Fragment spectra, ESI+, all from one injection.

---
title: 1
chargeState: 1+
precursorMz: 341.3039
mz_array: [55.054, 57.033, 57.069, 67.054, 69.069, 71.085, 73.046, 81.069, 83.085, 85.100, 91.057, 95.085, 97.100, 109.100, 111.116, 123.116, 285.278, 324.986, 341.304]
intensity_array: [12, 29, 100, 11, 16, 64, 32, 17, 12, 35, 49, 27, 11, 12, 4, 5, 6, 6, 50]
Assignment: Likely the lipid MG 18:0 (C21H42O4, [M+H-H2O]+). It comes off at 17.8 min.
Peak assignments: 341.304: C21H41O3+ precursor; 123.116: C9H15+; 111.116: C8H15+; 109.100: C8H13+; 97.100: C7H13+; 95.085: C7H11+; 85.100: C6H13+; 83.085: C6H11+; 81.069: C6H9+; 71.085: C5H11+; 69.069: C5H9+; 67.054: C5H7+; 57.069: C4H9+; 57.033: C3H5O+; 55.054: C4H7+

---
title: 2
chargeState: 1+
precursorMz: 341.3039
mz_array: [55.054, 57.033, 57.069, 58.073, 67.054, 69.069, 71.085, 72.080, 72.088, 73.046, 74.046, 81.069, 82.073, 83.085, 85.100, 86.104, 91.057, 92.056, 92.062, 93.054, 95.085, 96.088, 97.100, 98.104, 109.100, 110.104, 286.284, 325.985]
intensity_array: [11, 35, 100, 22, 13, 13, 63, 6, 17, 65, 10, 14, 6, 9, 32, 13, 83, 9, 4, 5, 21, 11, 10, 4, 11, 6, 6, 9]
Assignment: Likely the lipid MG 18:0 (C21H42O4, [M+H-H2O]+). This scan alone may not settle the call. It comes off at 17.8 min.
Peak assignments: 109.100: C8H13+; 97.100: C7H13+; 95.085: C7H11+; 93.054: C3H9O3+; 85.100: C6H13+; 83.085: C6H11+; 81.069: C6H9+; 71.085: C5H11+; 69.069: C5H9+; 67.054: C5H7+; 57.069: C4H9+; 57.033: C3H5O+; 55.054: C4H7+

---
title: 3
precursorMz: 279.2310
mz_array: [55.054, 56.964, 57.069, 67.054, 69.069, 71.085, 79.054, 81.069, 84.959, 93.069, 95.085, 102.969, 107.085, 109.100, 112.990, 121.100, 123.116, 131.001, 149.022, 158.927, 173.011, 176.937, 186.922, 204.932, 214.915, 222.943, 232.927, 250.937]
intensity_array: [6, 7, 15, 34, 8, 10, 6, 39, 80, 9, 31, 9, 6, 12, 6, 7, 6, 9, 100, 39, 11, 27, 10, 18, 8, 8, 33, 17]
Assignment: Best ion formula, uncertain: C18H31O2+. Much of the strong signal is not assigned to this ion. It comes off at 17.8 min.

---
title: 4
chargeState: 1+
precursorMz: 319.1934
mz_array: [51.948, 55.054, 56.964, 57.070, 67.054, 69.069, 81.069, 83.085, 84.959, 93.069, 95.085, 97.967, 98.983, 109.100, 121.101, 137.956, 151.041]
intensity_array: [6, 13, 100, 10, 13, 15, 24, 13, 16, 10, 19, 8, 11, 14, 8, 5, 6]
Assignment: By mass alone: 121.101 C9H13+, 109.100 C8H13+, 95.085 C7H11+, 83.085 C6H11+, 81.069 C6H9+, 69.069 C5H9+, 67.054 C5H7+, 57.070 C4H9+, 55.054 C4H7+. No formula scored well. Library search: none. It comes off at 17.8 min.

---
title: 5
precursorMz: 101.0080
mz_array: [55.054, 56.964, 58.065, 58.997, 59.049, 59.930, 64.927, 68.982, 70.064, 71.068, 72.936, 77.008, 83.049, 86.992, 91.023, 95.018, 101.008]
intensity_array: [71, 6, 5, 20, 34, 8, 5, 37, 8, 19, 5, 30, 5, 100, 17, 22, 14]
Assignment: Likely magnesium adduct ion: MgC2H5O3+. It comes off at 17.9 min.

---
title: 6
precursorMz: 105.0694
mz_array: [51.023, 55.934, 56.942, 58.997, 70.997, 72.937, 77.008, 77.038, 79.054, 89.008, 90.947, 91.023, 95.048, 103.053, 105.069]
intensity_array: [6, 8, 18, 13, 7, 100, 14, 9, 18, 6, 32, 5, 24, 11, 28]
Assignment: Best ion formula, uncertain: C8H9+. Much of the strong signal is not assigned to this ion. It comes off at 17.9 min.

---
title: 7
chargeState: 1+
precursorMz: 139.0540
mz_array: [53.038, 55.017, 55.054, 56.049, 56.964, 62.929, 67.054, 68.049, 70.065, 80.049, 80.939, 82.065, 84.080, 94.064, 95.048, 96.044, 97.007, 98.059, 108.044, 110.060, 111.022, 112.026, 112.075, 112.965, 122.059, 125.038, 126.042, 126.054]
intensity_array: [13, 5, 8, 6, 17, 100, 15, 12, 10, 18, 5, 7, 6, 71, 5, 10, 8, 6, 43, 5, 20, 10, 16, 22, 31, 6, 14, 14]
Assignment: Mass differences fit C2H4 to 111.022. No formula scored well. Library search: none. It comes off at 17.9 min.

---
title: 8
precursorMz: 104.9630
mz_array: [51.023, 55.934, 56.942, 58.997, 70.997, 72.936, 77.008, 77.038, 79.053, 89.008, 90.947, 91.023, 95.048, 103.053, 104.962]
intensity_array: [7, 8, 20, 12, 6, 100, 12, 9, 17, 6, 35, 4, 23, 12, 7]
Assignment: Mass differences fit CH4O to 72.936. No formula scored well. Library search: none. It comes off at 17.9 min.

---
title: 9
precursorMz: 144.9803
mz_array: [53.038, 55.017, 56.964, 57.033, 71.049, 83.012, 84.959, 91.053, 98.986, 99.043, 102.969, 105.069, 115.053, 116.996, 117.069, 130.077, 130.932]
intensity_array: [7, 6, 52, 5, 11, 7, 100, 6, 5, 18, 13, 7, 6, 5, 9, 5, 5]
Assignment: Mass differences fit C2H2O to 102.969, C2H4O2 to 84.959. By mass alone: 83.012 C4H3O2+. No formula scored well. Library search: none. It comes off at 17.9 min.

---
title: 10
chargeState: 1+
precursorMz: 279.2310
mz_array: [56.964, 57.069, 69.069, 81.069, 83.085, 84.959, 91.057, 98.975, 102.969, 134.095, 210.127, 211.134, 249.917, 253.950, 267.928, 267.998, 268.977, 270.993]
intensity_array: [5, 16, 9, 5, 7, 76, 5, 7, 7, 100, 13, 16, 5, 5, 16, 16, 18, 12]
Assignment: Best ion formula, uncertain: C18H31O2+. This scan alone may not settle the call. Much of the strong signal is not assigned to this ion. It comes off at 17.9 min.

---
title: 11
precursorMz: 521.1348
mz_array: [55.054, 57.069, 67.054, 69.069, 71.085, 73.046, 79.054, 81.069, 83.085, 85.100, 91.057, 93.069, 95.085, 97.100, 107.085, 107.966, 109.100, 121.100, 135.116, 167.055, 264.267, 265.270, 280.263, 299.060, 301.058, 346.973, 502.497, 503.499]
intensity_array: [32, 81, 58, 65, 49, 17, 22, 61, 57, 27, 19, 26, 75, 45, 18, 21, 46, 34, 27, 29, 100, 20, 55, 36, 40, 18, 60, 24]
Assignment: By mass alone: 167.055 C6H7N4O2+, 135.116 C10H15+, 121.100 C9H13+, 109.100 C8H13+, 107.085 C8H11+, 97.100 C7H13+, 95.085 C7H11+, 93.069 C7H9+, 85.100 C6H13+, 83.085 C6H11+, 81.069 C6H9+, 79.054 C6H7+, 71.085 C5H11+, 69.069 C5H9+, 67.054 C5H7+, 57.069 C4H9+, 55.054 C4H7+. No formula scored well. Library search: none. It comes off at 17.9 min.

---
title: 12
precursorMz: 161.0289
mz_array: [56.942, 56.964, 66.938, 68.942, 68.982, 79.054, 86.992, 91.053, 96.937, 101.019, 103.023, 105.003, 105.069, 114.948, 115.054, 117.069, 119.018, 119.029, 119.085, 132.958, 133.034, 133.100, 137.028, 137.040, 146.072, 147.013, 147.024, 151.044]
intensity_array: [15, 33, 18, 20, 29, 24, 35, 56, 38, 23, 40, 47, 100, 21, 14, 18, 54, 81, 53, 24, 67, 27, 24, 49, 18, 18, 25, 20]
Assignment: Mass differences fit CO to 133.034, C2H2O to 119.018. By mass alone: 115.054 C9H7+. No formula scored well. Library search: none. It comes off at 17.9 min.

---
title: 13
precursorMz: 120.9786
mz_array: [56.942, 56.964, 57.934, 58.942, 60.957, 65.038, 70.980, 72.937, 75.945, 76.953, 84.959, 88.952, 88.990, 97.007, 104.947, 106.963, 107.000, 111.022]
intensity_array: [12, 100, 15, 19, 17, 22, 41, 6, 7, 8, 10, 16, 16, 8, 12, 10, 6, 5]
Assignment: Reads as inorganic or metal-containing ion. It comes off at 17.9 min.

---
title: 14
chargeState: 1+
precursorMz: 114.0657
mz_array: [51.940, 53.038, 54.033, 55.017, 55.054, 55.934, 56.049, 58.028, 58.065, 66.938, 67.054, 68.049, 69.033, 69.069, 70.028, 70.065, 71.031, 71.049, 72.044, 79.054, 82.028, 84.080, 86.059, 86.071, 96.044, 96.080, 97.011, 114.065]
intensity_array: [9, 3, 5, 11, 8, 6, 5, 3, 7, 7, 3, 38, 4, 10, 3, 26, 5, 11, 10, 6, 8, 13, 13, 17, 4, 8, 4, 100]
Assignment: Ion C4H8N3O+, likely [M+H]+ of C4H7N3O; structure open. It comes off at 17.9 min.

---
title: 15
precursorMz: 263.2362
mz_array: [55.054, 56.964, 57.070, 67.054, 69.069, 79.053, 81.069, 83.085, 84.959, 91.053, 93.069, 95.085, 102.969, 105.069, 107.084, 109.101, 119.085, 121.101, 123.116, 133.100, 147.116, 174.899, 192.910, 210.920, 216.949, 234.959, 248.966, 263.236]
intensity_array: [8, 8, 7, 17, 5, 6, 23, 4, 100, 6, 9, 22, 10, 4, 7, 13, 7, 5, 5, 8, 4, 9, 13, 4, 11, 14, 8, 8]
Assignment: The ion is C18H31O+. Much of the strong signal is not assigned to this ion. It comes off at 17.9 min.

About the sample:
Sample origin: Homo sapiens
Instrument: Orbitrap Fusion Lumos
Sample: extract: cold ethanol protein precipitation; method: C18 HSS T3, positive mode; material: plasma (NIST RM 8231 suite); group: suite 3 material B
Study: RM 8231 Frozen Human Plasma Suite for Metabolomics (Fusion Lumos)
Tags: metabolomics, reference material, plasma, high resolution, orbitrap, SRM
